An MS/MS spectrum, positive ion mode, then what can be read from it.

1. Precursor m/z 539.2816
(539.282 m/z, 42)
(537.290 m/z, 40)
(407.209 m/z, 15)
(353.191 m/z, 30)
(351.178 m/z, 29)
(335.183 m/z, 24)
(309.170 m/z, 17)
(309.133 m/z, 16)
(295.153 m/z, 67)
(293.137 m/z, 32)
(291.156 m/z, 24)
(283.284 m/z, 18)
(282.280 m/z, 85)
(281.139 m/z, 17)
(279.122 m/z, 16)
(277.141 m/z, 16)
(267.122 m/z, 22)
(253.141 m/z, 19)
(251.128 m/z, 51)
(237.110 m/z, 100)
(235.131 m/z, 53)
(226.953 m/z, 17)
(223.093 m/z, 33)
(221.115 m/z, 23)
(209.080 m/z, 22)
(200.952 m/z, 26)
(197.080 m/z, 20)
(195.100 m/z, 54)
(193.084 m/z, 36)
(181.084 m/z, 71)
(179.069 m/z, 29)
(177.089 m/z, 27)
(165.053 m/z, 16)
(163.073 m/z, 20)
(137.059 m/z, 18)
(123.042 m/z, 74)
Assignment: Best ion formula, uncertain: C26H44NaO10+. This spectrum alone may not be enough to confirm it. Retention time: 691 s.
Annotated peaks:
- 539.282: C26H44NaO10+ precursor
- 351.178: C17H28NaO6+ (C9H16O4 lost)
- 335.183: C17H28NaO5+
- 291.156: C15H24NaO4+
- 277.141: C14H22NaO4+
- 221.115: C11H18NaO3+

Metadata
Instrument: maXis
Study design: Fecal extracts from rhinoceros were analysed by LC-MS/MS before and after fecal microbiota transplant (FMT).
Sample: method: maXis C18 UHPLC positive; run type: blank
Data set: SD Zoo - Rhino FMT - Maxis
